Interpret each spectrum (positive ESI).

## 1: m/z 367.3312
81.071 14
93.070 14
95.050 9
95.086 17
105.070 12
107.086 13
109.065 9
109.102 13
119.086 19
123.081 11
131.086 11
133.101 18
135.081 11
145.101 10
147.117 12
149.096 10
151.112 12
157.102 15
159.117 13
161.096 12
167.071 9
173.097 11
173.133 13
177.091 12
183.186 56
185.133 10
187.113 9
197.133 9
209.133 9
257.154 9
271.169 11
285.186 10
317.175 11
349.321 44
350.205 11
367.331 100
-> Tentatively 1,13-diazacyclotetracosane-2,14-dione, O=C1CCCCCCCCCCNC(=O)CCCCCCCCCCN1 (C22H42N2O2, [M+H]+). A better scan would help confirm this. Elutes at 572 s.
Structure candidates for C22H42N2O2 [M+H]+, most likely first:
1,13-diazacyclotetracosane-2,14-dione, O=C1CCCCCCCCCCNC(=O)CCCCCCCCCCN1 (70%)
something else (30%)
Peak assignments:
81.071 = C6H9+
93.070 = C7H9+
95.050 = C6H7O+
95.086 = C7H11+
105.070 = C8H9+
107.086 = C8H11+
109.065 = C7H9O+
109.102 = C8H13+
119.086 = C9H11+
123.081 = C8H11O+
131.086 = C10H11+
133.101 = C10H13+
135.081 = C9H11O+
145.101 = C11H13+
147.117 = C11H15+
149.096 = C10H13O+
151.112 = C10H15O+
157.102 = C12H13+
159.117 = C12H15+
161.096 = C11H13O+
173.097 = C12H13O+
173.133 = C13H17+
177.091 = C11H13O2+
183.186 = C11H23N2+
185.133 = C14H17+
187.113 = C13H15O+
197.133 = C15H17+
367.331 = C22H43N2O2+ precursor

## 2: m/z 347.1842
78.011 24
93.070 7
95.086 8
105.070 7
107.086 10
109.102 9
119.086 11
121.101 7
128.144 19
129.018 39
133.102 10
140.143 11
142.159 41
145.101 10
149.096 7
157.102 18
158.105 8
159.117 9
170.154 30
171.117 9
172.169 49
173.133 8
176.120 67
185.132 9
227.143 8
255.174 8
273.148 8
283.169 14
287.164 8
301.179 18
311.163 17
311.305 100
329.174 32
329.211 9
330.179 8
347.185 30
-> Composition C20H27O5+; not identified further. Elutes at 572 s.

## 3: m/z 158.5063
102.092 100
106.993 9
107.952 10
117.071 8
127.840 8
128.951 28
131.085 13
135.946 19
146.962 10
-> Not annotated. Elutes at 568 s.

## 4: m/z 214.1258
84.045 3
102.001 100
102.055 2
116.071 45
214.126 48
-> Likely formula C11H19NOS ([M+H]+, ion C11H20NOS+). Elutes at 567 s.
Structure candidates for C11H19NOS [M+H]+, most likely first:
Octhilinone, CCCCCCCCn1sccc1=O (22%)
something else (78%)
Peak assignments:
102.001 = C3H4NOS+
214.126 = C11H20NOS+ precursor

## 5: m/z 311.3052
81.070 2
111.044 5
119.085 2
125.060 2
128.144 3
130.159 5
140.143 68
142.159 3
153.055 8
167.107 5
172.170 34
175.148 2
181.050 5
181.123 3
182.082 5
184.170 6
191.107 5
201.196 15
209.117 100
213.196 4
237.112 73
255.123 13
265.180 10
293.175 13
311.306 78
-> Ion formula probably C19H39N2O+. Another ion of the same compound would help confirm this. Some main peaks are unassigned, so the spectrum may be mixed. Elutes at 561 s.

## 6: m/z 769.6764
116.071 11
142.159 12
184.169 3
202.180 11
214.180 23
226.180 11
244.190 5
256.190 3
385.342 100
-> Possibly a dimer of the ion at 385.342. Fragments with one fitting formula: 142.159 C9H20N+, 116.071 C5H10NO2+. Elutes at 562 s.

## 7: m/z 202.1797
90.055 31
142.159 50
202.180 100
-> Likely formula C11H23NO2 ([M+H]+, ion C11H24NO2+). Likely class: Carboxylic acids and derivatives. Elutes at 564 s.
Peak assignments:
90.055 = C3H8NO2+
142.159 = C9H20N+
202.180 = C11H24NO2+ precursor

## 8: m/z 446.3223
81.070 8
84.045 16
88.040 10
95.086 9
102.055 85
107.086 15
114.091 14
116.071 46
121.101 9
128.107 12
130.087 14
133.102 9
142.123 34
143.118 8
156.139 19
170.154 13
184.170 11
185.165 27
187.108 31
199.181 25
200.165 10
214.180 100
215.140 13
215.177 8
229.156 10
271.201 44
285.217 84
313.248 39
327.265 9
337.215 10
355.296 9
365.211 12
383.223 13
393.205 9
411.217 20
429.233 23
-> Fragments with one fitting formula: 156.139 C9H18NO+, 143.118 C7H15N2O+, 142.123 C8H16NO+, 133.102 C10H13+, 130.087 C6H12NO2+, 128.107 C7H14NO+, 121.101 C9H13+, 116.071 C5H10NO2+, 107.086 C8H11+, 102.055 C4H8NO2+, 95.086 C7H11+, 88.040 C3H6NO2+, 84.045 C4H6NO+, 81.070 C6H9+. Commonly read as 84.045 (glutamate or glutamine fragment), though other structures fit. Elutes at 559 s.

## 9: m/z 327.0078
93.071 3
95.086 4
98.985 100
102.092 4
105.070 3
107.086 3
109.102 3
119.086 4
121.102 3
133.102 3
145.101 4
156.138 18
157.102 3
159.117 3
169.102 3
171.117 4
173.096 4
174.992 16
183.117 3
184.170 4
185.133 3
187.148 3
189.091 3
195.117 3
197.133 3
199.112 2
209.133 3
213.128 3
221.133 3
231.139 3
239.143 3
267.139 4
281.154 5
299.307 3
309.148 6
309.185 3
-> Composition C9H19Cl3O4P+; not identified further. A better scan would help confirm this. Elutes at 559 s.

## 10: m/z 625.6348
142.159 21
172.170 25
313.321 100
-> Ion formula probably C38H81N4O2+. Elutes at 569 s.
Peak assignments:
142.159 = C9H20N+
172.170 = C10H22NO+
313.321 = C19H41N2O+

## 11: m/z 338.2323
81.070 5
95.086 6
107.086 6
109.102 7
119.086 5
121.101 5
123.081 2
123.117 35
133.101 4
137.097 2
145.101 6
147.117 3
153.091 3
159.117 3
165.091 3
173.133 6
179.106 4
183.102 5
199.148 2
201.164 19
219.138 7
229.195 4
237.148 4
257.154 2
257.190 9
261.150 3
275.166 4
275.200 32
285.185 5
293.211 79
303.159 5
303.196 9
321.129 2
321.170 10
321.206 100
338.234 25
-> Likely formula C19H28O4 ([M+NH4]+, ion C19H32NO4+). Elutes at 559 s.

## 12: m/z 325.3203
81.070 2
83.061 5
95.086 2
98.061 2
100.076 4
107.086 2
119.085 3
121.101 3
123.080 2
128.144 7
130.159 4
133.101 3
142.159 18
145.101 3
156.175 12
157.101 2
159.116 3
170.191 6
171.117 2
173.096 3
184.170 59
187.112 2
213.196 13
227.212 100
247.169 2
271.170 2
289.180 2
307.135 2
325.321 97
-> Fragments with one fitting formula: 170.191 C11H24N+, 142.159 C9H20N+, 128.144 C8H18N+, 83.061 C4H7N2+. Candidate ion formulas, none certain: C20H41N2O+ (76% of fragment height). Elutes at 563 s.

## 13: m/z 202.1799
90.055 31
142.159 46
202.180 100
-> Likely formula C11H23NO2 ([M+H]+, ion C11H24NO2+). Elutes at 570 s.
Peak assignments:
90.055 = C3H8NO2+
142.159 = C9H20N+
202.180 = C11H24NO2+ precursor

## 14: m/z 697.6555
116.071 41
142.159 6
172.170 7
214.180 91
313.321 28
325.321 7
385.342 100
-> Fragments with one fitting formula: 142.159 C9H20N+, 116.071 C5H10NO2+. Elutes at 567 s.

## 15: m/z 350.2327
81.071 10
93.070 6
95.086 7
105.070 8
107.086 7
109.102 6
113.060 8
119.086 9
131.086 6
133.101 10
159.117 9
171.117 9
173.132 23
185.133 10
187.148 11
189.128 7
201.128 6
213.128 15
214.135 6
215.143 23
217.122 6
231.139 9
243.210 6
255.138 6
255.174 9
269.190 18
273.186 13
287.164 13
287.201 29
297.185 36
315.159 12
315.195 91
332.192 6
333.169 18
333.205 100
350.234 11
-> Likely formula C20H28O4 ([M+NH4]+, ion C20H32NO4+). Elutes at 571 s.

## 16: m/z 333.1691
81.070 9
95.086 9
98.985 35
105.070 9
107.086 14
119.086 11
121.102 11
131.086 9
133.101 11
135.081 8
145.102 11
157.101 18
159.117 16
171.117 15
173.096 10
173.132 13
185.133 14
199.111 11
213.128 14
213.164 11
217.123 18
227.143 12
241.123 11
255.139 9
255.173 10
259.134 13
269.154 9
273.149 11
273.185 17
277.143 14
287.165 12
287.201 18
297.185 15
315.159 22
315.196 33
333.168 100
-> Mass differences fit H2O to 315.159, CH2O2 to 287.165, C2H4O2 to 273.149, C6H10O5 to 171.117. Fragments with one fitting formula: 171.117 C13H15+, 159.117 C12H15+, 157.101 C12H13+, 145.102 C11H13+, 135.081 C9H11O+, 133.101 C10H13+, 131.086 C10H11+, 121.102 C9H13+, 119.086 C9H11+, 107.086 C8H11+, 105.070 C8H9+, 95.086 C7H11+, 81.070 C6H9+. Elutes at 558 s.

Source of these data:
Source given for the study: environmental samples
Instrument: Q Exactive
Preparation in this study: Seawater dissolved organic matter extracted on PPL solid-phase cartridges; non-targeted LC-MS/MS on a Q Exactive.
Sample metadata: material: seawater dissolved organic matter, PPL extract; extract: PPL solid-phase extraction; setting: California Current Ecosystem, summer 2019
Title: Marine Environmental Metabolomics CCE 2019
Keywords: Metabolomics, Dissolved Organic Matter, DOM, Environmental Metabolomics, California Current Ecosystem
